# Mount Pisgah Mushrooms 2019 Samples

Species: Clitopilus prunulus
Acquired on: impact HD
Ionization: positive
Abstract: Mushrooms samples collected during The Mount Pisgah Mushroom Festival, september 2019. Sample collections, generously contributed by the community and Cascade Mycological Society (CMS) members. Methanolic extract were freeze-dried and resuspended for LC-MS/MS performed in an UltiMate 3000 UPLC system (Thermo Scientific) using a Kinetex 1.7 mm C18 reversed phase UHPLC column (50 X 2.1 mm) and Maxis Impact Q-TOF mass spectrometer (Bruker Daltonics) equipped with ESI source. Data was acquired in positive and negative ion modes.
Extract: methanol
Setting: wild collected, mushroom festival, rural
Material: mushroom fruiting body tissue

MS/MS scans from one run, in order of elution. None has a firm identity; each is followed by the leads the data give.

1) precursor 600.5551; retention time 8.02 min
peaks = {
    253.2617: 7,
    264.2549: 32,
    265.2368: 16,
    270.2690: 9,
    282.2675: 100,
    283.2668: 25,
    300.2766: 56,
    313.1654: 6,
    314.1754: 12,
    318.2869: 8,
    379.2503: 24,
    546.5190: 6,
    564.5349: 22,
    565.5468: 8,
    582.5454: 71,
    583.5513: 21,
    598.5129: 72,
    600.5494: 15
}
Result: Precursor loses H2O to 582.5454, 2 H2O to 564.5349.

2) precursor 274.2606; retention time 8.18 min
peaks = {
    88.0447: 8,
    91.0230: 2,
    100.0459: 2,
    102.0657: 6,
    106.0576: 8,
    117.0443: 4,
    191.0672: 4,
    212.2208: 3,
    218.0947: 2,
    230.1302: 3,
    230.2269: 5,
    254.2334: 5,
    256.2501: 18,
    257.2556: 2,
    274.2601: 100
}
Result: Precursor loses H2O to 256.2501. Fragments with one fitting formula: 102.0657 C3H8N3O+.

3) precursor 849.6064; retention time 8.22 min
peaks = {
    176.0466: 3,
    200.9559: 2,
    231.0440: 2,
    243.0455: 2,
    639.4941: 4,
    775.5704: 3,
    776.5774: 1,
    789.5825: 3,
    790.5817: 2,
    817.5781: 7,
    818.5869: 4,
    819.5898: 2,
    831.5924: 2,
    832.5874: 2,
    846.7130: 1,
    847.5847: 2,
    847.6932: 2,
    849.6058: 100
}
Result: Precursor loses H2O to 831.5924, CH4O to 817.5781, C2H4O2 to 789.5825.

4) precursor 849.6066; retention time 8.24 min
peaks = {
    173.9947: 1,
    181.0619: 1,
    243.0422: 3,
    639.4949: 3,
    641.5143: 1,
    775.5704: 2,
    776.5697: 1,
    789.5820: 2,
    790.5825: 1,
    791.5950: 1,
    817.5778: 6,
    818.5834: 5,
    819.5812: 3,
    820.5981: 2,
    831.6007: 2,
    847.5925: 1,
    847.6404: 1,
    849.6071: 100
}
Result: Precursor loses CH4O to 817.5778, C2H4O2 to 789.5820.

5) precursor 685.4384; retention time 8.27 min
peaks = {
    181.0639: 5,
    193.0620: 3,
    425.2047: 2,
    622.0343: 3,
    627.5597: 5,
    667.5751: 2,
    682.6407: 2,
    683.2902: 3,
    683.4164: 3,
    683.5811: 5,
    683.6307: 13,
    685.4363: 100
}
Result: Ion formula probably C42H63NaO4P+. Another ion of the same compound would help confirm this.

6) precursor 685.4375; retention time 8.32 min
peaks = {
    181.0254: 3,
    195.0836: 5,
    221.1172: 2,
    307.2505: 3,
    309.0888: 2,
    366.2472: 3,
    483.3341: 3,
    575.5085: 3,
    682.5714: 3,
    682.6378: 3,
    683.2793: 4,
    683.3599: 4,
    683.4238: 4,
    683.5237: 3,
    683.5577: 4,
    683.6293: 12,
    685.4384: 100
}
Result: Ion formula probably C42H63NaO4P+. Another ion of the same compound would help confirm this.

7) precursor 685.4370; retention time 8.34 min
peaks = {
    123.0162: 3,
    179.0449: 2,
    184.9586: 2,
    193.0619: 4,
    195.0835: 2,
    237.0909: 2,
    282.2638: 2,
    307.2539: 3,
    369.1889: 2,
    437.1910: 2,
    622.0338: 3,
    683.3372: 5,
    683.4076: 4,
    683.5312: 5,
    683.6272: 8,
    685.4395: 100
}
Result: Ion formula probably C42H63NaO4P+. Another ion of the same compound would help confirm this.

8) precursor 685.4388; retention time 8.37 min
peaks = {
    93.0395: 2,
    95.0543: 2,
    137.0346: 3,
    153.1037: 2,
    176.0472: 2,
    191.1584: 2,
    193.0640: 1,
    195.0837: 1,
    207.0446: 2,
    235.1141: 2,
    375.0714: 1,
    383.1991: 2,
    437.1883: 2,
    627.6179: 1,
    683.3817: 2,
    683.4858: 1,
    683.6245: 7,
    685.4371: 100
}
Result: Ion formula probably C42H63NaO4P+. Another ion of the same compound would help confirm this.
